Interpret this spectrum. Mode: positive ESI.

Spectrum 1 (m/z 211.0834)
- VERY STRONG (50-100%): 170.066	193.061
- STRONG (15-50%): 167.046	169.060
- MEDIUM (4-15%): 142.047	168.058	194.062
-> Ion formula probably C13H11N2O+. A better scan would help confirm this. Some main peaks are unassigned, so the spectrum may be mixed. tR 118 s.

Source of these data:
Species: Antarctic bacteria
Acquired on: Agilent QTOF
Treatment: sodium nitroprusside (SNP)
Medium: R2YE
Study: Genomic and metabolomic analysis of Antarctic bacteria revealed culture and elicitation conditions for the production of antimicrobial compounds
